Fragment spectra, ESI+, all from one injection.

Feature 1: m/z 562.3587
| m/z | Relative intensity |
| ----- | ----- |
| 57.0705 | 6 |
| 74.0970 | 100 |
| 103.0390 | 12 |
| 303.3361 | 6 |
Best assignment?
Ranked ion formulas (unconfirmed): C28H52NO10+ 0.64. Under C28H52NO10+: main product ions: 103.0390 C4H7O3+, 57.0705 C4H9+. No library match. Retention 506 s.

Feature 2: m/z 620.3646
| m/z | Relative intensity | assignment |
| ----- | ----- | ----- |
| 57.0704 | 11 | C4H9+ |
| 74.0970 | 100 |  |
| 80.1150 | 4 |  |
| 103.0393 | 6 | C4H7O3+ |
| 183.1623 | 9 |  |
| 303.3404 | 6 |  |
| 591.2810 | 5 |  |
What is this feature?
Ion formula C30H54NO12+; adduct and structure open. This scan alone may not settle the call. Estimated probability 0.97. Retention 473 s.

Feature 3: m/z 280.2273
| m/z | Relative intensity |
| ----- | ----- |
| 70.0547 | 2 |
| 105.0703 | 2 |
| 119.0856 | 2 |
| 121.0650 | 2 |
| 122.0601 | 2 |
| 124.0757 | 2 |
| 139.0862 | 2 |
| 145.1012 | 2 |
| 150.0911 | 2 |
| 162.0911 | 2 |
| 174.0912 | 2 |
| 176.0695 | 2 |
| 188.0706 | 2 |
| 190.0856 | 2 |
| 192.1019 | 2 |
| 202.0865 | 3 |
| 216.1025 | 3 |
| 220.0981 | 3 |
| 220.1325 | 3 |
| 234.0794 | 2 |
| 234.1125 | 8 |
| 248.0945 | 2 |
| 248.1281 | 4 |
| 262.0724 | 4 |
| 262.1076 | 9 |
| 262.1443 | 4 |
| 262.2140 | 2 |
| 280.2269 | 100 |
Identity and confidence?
Best ion formula, uncertain: C17H30NO2+. This spectrum alone may not be enough to confirm it. Retention 146 s.

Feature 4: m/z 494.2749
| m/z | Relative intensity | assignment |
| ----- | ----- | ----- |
| 57.0706 | 6 | C4H9+ |
| 74.0970 | 100 | C4H12N+ |
| 217.9961 | 13 |  |
Which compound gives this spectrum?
Best ion formula, uncertain: C26H40NO8+. Estimated probability 0.84. Retention 463 s.
Structure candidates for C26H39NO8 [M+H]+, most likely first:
CCC(C)NC(Cc1ccc(OC(=O)C(C)C)c(OC(=O)C(C)C)c1)(OC(=O)C(C)(C)C)C(=O)O (9%)
CCC(C)NC(Cc1ccc(OC(=O)C(C)C)c(OC(=O)C(C)C)c1)(OC(=O)CC(C)C)C(=O)O (3%)
something else (88%)

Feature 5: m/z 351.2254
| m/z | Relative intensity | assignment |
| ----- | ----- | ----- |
| 74.0970 | 8 | C4H12N+ |
| 83.0497 | 7 | C5H7O+ |
| 107.0861 | 7 | C8H11+ |
| 123.0806 | 7 | C8H11O+ |
| 145.1015 | 7 | C11H13+ |
| 157.1015 | 11 | C12H13+ |
| 159.1170 | 8 | C12H15+ |
| 171.1168 | 8 | C13H15+ |
| 173.0961 | 7 | C12H13O+ |
| 185.0951 | 7 |  |
| 185.1329 | 7 | C14H17+ |
| 187.1122 | 7 | C13H15O+ |
| 189.0912 | 9 | C12H13O2+ |
| 199.1120 | 7 | C14H15O+ |
| 201.1276 | 7 | C14H17O+ |
| 203.1060 | 8 |  |
| 213.1279 | 11 | C15H17O+ |
| 217.1227 | 9 | C14H17O2+ |
| 227.1065 | 9 |  |
| 231.1011 | 7 |  |
| 231.1379 | 7 | C15H19O2+ |
| 241.1224 | 9 |  |
| 245.1176 | 12 |  |
| 259.1332 | 9 |  |
| 287.1283 | 12 |  |
| 305.1393 | 12 |  |
| 333.1327 | 9 |  |
| 351.2258 | 100 | C17H32N2NaO4+ (precursor) |
Identity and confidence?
Best ion formula, uncertain: C17H32N2NaO4+. This ion alone may not settle the call. Estimated probability 0.69. Retention 298 s.

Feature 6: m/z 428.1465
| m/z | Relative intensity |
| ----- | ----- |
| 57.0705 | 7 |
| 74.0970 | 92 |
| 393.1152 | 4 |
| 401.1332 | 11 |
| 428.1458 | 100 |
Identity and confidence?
Ranked ion formulas (unconfirmed): C22H26N3O2S2+ 0.54. If right, neutral C22H25N3O2S2, [M+H]+. Under C22H26N3O2S2+: fragments: 74.0970 C4H12N+, 57.0705 C4H9+. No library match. Retention 175 s.

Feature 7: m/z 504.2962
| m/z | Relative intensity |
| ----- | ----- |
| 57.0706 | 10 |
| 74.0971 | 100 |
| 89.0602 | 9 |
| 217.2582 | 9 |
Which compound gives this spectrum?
Low-mass fragments fit 89.0602 C4H9O2+, 74.0971 C4H12N+, 57.0706 C4H9+. Ranked ion formulas (unconfirmed): C28H42NO7+ 0.61. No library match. Retention 489 s.

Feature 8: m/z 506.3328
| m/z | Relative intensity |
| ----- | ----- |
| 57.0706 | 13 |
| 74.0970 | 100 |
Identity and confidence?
Low-mass fragments fit 74.0970 C4H12N+. Ranked ion formulas (unconfirmed): C25H48NO9+ 0.39. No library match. Retention 448 s.

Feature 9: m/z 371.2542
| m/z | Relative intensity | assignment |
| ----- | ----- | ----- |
| 67.0550 | 24 | C5H7+ |
| 69.0704 | 13 | C5H9+ |
| 73.0290 | 18 | C3H5O2+ |
| 74.0971 | 50 | C4H12N+ |
| 80.0550 | 18 |  |
| 83.0496 | 12 | C5H7O+ |
| 89.0603 | 100 |  |
| 93.0702 | 12 | C7H9+ |
| 95.0496 | 35 | C6H7O+ |
| 96.0812 | 39 | C6H10N+ |
| 107.0858 | 13 | C8H11+ |
| 109.0653 | 11 | C7H9O+ |
| 114.0917 | 75 | C6H12NO+ |
| 133.0857 | 28 |  |
| 157.1018 | 13 | C12H13+ |
| 161.0963 | 11 | C11H13O+ |
| 173.0958 | 13 | C12H13O+ |
| 183.1166 | 12 | C14H15+ |
| 189.0911 | 12 | C12H13O2+ |
| 191.1070 | 11 | C12H15O2+ |
| 195.1173 | 14 | C15H15+ |
| 207.1491 | 12 | C12H19N2O+ |
| 208.1334 | 73 | C12H18NO2+ |
| 215.1069 | 12 |  |
| 217.9881 | 27 |  |
| 279.1377 | 13 |  |
| 311.1276 | 15 |  |
| 325.1423 | 21 |  |
What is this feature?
Best ion formula, uncertain: C19H35N2O5+. Estimated probability 0.60. Retention 284 s.

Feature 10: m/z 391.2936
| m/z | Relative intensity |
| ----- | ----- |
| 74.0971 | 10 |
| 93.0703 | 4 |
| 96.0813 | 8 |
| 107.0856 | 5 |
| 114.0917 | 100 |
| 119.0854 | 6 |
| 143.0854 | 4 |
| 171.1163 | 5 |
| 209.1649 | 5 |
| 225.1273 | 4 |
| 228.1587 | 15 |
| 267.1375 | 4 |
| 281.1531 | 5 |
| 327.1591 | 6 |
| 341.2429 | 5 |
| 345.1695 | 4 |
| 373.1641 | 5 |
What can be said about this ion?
Low-mass fragments fit 114.0917 C6H12NO+, 96.0813 C6H10N+, 74.0971 C4H12N+. Formula: undetermined. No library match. Retention 355 s.

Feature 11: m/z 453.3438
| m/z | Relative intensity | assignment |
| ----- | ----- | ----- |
| 74.0971 | 27 | C4H12N+ |
| 95.0498 | 3 | C6H7O+ |
| 96.0812 | 11 | C6H10N+ |
| 109.0652 | 3 | C7H9O+ |
| 114.0917 | 36 | C6H12NO+ |
| 121.0651 | 4 | C8H9O+ |
| 135.0802 | 3 | C9H11O+ |
| 147.0809 | 4 | C10H11O+ |
| 149.0595 | 4 | C9H9O2+ |
| 189.0905 | 3 |  |
| 201.0916 | 4 | C13H13O2+ |
| 228.1595 | 15 | C12H22NO3+ |
| 229.0869 | 4 | C14H13O3+ |
| 239.1076 | 3 | C16H15O2+ |
| 255.1008 | 3 |  |
| 257.1174 | 4 |  |
| 265.1227 | 4 |  |
| 283.0982 | 4 |  |
| 285.1133 | 5 |  |
| 297.1140 | 5 |  |
| 307.1337 | 4 |  |
| 315.1241 | 3 |  |
| 325.1042 | 4 |  |
| 329.1404 | 3 |  |
| 343.1196 | 5 |  |
| 353.1395 | 4 |  |
| 357.0956 | 4 |  |
| 453.3438 | 100 | C24H45N4O4+ (precursor) |
Which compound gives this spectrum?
C24H45N4O4+; most likely C24H44N4O4 as [M+H]+. No structure assigned. This scan alone may not settle the call. Estimated probability 0.73. Retention 210 s.
Structure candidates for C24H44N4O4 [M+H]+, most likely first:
O=C1CCCCCNC(=O)CCCCCNC(=O)CCCCCNC(=O)CCCCCN1 (16%)
something else (84%)

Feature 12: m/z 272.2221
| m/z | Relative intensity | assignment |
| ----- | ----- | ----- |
| 55.0551 | 8 | C4H7+ |
| 57.0706 | 23 | C4H9+ |
| 58.0658 | 15 | C3H8N+ |
| 67.0549 | 18 | C5H7+ |
| 69.0706 | 22 | C5H9+ |
| 71.0862 | 14 | C5H11+ |
| 81.0706 | 17 | C6H9+ |
| 83.0860 | 22 | C6H11+ |
| 85.1017 | 9 | C6H13+ |
| 93.0704 | 8 | C7H9+ |
| 95.0861 | 33 | C7H11+ |
| 97.1014 | 16 | C7H13+ |
| 104.0708 | 18 | C4H10NO2+ |
| 107.0854 | 9 | C8H11+ |
| 109.1015 | 24 | C8H13+ |
| 111.1167 | 7 | C8H15+ |
| 114.0918 | 6 | C6H12NO+ |
| 121.1013 | 17 | C9H13+ |
| 123.1175 | 7 | C9H15+ |
| 124.1122 | 9 | C8H14N+ |
| 135.1172 | 14 | C10H15+ |
| 138.1277 | 19 | C9H16N+ |
| 152.1438 | 9 | C10H18N+ |
| 191.1795 | 18 | C14H23+ (CH7NO3 lost) |
| 208.2057 | 34 | C14H26N+ (CH2O2 + H2O lost) |
| 209.1906 | 11 | C14H25O+ (CH5NO2 lost) |
| 226.2168 | 10 | C14H28NO+ (CH2O2 lost) |
| 254.2113 | 100 |  |
Identity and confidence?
C15H30NO3+; most likely C15H29NO3 as [M+H]+. No structure assigned. Estimated probability 0.94. Retention 494 s.
Structure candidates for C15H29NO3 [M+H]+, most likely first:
15-amino-15-oxopentadecanoic acid, NC(=O)CCCCCCCCCCCCCC(=O)O (in silico) (16%)
something else (84%)

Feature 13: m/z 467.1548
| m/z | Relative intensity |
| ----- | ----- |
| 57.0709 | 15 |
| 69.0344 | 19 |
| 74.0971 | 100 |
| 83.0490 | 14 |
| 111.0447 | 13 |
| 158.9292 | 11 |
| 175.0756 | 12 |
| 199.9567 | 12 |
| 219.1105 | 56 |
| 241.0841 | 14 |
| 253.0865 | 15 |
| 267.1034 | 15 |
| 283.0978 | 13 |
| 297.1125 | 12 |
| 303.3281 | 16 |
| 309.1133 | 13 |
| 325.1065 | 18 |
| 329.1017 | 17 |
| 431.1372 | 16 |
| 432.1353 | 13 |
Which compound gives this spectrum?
Low-mass fragments fit 111.0447 C6H7O2+, 83.0490 C5H7O+, 74.0971 C4H12N+. Formula: undetermined. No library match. Retention 171 s.

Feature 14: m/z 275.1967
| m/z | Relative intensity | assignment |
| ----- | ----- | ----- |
| 56.0503 | 18 | C3H6N+ |
| 71.0497 | 4 | C4H7O+ |
| 83.0497 | 4 | C5H7O+ |
| 99.0446 | 6 | C5H7O2+ |
| 104.0711 | 100 | C4H10NO2+ |
| 109.0288 | 4 | C6H5O2+ |
| 114.0917 | 53 | C6H12NO+ |
| 132.1022 | 8 | C6H14NO2+ |
| 143.0860 | 5 | C11H11+ |
| 144.0657 | 6 | C6H10NO3+ |
| 145.1016 | 5 | C11H13+ |
| 154.1230 | 7 | C9H16NO+ |
| 157.1013 | 6 | C12H13+ |
| 159.0806 | 6 |  |
| 173.0960 | 7 |  |
| 183.0814 | 5 |  |
| 187.0755 | 9 |  |
| 201.0911 | 9 |  |
| 215.0701 | 4 |  |
| 218.8573 | 5 |  |
| 229.0867 | 9 |  |
| 230.1386 | 6 | C11H20NO4+ (C2H7N lost) |
| 243.1133 | 6 |  |
| 257.1266 | 7 |  |
| 275.1967 | 27 | C13H27N2O4+ (precursor) |
What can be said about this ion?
Best ion formula, uncertain: C13H27N2O4+. Estimated probability 0.82. Retention 121 s.

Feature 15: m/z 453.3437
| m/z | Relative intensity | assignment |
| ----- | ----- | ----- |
| 69.0342 | 5 | C4H5O+ |
| 74.0971 | 11 | C4H12N+ |
| 100.1126 | 78 | C6H14N+ |
| 209.1652 | 26 | C12H21N2O+ |
| 227.1755 | 100 | C12H23N2O2+ |
| 389.1295 | 5 |  |
| 435.1398 | 8 |  |
What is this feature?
Best ion formula, uncertain: C24H45N4O4+. Estimated probability 0.86. Retention 133 s.

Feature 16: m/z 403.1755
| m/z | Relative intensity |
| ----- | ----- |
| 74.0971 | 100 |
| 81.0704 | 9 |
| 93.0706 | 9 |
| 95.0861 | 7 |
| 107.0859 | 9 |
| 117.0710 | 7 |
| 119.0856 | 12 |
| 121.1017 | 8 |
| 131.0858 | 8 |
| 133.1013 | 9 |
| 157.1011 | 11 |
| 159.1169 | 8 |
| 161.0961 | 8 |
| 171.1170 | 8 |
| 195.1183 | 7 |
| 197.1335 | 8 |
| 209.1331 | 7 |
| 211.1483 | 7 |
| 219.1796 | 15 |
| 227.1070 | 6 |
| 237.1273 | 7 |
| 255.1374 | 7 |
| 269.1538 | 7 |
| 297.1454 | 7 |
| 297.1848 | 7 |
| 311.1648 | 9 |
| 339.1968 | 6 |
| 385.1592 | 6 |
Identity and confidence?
Best ion formula, uncertain: C22H27O7+. Some main peaks are unassigned, so the spectrum may be mixed. Retention 412 s.

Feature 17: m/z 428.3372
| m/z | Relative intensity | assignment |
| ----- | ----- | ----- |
| 57.0707 | 15 | C4H9+ |
| 74.0971 | 100 | C4H12N+ |
| 107.0861 | 5 | C8H11+ |
| 219.0519 | 18 |  |
| 303.3239 | 7 |  |
| 387.4389 | 6 |  |
What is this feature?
Best ion formula, uncertain: C24H46NO5+. Estimated probability 0.83. Retention 481 s.

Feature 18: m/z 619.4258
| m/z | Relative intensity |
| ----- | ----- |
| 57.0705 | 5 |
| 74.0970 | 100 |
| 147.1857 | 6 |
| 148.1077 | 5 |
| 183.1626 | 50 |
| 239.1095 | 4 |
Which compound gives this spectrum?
Low-mass fragments fit 74.0970 C4H12N+. Ranked ion formulas (unconfirmed): C42H55N2O2+ 0.39. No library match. Retention 491 s.

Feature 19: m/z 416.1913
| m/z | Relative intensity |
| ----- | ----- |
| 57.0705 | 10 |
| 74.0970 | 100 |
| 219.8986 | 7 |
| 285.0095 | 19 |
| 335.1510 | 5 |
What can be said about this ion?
Low-mass fragments fit 74.0970 C4H12N+, 57.0705 C4H9+. Ranked ion formulas (unconfirmed): C19H30NO9+ 0.49. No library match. Retention 258 s.

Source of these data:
Source given for the study: environmental samples
Mass spectrometer: Q Exactive HF
Preparation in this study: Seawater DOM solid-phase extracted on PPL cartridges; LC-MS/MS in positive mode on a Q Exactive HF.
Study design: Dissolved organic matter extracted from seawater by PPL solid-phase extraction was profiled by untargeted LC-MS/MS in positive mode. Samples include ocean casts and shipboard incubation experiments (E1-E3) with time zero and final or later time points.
Run details: method: LC-MS/MS positive mode, Q Exactive HF; setting: incubation experiment E1; material: seawater dissolved organic matter; extract: PPL solid-phase extraction
Dataset: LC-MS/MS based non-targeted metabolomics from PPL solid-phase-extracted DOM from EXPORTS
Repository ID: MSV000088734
